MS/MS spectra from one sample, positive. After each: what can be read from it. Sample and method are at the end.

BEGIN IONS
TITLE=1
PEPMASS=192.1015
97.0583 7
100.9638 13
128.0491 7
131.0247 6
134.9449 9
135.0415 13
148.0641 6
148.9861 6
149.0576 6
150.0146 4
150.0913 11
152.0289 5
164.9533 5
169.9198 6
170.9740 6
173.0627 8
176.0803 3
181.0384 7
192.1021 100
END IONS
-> Ion formula probably C11H14NO2+. A better scan would help confirm this. Observed at 2.2 min.

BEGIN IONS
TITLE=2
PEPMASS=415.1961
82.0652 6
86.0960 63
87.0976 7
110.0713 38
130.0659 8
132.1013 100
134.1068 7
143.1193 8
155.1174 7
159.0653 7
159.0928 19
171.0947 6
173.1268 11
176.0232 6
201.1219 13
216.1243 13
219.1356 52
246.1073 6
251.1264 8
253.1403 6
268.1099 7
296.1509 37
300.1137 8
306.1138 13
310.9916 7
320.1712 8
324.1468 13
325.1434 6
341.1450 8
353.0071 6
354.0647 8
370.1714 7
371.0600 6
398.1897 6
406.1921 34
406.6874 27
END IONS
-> Small ions: 155.1174 C8H15N2O+, 110.0713 C5H8N3+, 86.0960 C5H12N+, 82.0652 C5H8N+. Commonly read as 110.0713 (histidine immonium), 86.0960 (leucine or isoleucine immonium), though other structures fit. Observed at 2.2 min.

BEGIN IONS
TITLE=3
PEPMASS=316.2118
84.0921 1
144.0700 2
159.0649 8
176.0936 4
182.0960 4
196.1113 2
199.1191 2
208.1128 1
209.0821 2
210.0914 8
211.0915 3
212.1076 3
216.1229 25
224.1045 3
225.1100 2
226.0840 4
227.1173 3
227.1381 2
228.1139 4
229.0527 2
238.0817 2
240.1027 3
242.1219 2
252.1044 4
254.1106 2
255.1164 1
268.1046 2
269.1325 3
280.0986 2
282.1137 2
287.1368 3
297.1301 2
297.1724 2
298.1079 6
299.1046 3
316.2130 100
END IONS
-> Ion formula probably C16H30NO5+. Observed at 1.8 min.

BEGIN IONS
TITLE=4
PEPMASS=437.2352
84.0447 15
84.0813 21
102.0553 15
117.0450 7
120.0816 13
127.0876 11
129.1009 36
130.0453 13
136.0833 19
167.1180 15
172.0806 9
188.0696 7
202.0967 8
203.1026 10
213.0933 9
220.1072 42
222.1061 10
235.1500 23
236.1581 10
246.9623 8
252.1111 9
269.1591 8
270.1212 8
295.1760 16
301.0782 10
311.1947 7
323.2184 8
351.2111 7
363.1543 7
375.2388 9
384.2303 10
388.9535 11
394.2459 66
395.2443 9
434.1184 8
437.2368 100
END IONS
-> Small ions: 167.1180 C9H15N2O+, 117.0450 C7H5N2+, 102.0553 C4H8NO2+, 84.0447 C4H6NO+. Commonly read as 84.0447 (glutamate or glutamine fragment), though other structures fit. Observed at 2.3 min.

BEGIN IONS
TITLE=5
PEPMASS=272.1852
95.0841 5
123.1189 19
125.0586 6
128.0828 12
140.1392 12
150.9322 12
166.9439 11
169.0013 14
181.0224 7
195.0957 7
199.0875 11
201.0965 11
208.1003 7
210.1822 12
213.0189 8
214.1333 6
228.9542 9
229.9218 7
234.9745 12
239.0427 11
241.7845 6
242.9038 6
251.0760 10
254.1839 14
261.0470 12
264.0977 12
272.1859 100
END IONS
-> Ion formula probably C14H26NO4+. A better scan would help confirm this. Observed at 2.0 min.

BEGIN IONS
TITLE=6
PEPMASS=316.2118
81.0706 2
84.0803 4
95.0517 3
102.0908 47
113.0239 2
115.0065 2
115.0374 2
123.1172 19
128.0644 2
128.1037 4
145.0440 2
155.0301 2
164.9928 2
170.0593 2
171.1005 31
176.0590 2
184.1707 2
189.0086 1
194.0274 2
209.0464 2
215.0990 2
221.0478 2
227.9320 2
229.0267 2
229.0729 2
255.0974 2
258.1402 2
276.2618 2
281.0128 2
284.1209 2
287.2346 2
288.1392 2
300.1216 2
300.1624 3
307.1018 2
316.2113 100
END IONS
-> Ion C16H30NO5+, likely [M+H]+ of C16H29NO5; structure open. A better scan would help confirm this. Confidence 0.75. Observed at 1.9 min.
Chance of each structure for C16H29NO5 [M+H]+: COC(=O)CCC(=O)OCCN1C(C)(C)CC(O)CC1(C)C, p=0.28; something else, p=0.72
Peaks: 81.0706: C6H9+; 84.0803: C5H10N+; 102.0908: C5H12NO+; 123.1172: C9H15+; 171.1005: C9H15O3+; 316.2113: precursor

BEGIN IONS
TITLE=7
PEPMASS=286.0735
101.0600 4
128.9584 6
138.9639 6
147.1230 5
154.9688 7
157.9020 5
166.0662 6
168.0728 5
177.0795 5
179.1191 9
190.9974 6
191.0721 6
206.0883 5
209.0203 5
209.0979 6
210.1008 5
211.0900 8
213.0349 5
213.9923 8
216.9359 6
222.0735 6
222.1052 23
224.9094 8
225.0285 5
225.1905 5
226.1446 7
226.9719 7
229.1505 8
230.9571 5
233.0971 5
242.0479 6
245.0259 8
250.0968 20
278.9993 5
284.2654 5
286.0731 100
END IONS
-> Ion formula probably C15H13ClN3O+. Observed at 2.2 min.

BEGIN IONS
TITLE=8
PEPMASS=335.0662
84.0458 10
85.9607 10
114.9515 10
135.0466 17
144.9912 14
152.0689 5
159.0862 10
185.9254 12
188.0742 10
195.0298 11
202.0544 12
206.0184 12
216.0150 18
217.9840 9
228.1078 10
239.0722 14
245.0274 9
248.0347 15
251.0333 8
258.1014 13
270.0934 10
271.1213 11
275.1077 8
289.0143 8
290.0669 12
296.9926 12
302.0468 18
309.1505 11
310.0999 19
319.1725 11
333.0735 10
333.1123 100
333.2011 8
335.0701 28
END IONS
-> Ion formula probably C13H16N2NaO5S+. Another ion of the same compound would help confirm this. Some main peaks are unassigned, so the spectrum may be mixed. Observed at 1.8 min.

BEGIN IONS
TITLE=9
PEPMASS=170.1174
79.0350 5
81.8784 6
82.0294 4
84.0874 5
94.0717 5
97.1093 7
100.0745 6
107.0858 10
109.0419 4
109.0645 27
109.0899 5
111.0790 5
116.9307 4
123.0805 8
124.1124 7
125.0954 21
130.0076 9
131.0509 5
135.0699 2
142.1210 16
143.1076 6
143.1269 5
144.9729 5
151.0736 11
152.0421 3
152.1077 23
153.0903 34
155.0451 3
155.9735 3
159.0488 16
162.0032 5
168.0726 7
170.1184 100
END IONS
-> Composition C9H16NO2+; not identified further. Observed at 2.3 min.

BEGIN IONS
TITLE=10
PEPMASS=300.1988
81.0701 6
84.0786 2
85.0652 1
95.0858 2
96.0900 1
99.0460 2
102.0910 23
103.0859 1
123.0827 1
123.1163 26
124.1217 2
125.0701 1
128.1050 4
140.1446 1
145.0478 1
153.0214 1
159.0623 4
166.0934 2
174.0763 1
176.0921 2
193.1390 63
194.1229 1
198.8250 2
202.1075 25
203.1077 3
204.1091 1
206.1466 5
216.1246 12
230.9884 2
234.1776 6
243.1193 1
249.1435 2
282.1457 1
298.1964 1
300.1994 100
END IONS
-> Small ions: 123.1163 C9H15+, 102.0910 C5H12NO+, 81.0701 C6H9+. Observed at 2.2 min.

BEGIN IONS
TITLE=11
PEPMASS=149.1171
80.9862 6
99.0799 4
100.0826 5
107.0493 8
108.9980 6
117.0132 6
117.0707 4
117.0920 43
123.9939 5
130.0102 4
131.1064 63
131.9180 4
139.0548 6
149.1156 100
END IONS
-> Ion C7H17O3+, likely [M+H]+ of C7H16O3; structure open. A better scan would help confirm this. Confidence 0.84. Observed at 2.0 min.
Peaks: 99.0799: C6H11O+; 131.1064: C7H15O2+; 149.1156: precursor

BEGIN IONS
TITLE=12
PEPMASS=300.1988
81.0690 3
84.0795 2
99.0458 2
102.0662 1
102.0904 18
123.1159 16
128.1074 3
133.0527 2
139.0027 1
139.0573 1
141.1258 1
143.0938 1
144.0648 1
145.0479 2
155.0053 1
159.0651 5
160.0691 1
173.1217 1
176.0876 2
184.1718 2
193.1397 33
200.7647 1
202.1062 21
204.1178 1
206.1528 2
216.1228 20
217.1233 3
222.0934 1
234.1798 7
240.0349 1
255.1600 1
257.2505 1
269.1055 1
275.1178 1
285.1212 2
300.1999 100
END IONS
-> Small ions: 128.1074 C7H14NO+, 123.1159 C9H15+. Observed at 2.2 min.

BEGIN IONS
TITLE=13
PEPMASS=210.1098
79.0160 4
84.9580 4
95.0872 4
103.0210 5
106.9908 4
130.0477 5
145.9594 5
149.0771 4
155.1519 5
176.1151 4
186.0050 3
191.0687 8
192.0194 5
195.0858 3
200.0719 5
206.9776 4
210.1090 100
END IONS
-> Ion formula probably C9H17NNaO3+. A better scan would help confirm this. Observed at 2.3 min.

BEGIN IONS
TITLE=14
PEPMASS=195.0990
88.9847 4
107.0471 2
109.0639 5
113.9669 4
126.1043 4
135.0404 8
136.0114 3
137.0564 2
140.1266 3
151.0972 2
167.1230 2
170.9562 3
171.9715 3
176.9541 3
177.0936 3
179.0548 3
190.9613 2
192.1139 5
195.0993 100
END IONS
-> Ion formula probably C9H16NaO3+. A better scan would help confirm this. Observed at 1.8 min.

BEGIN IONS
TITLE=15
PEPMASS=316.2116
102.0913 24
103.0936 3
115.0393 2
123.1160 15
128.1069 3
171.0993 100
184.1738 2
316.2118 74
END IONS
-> Ion formula probably C16H30NO5+. A better scan would help confirm this. Observed at 1.9 min.

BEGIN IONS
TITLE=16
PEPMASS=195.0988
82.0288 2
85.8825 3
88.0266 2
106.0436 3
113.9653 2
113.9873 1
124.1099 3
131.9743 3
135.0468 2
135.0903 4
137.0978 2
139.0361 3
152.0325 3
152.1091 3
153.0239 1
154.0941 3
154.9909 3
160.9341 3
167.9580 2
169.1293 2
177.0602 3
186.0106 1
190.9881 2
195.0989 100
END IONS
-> Ion formula probably C9H16NaO3+. A better scan would help confirm this. Observed at 1.8 min.

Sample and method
Species: Homo sapiens
Instrument: maXis 4G
Preparation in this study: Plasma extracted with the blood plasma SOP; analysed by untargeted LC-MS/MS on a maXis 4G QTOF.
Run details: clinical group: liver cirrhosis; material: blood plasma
Dataset: Nobel twin study blood plasma
Accession: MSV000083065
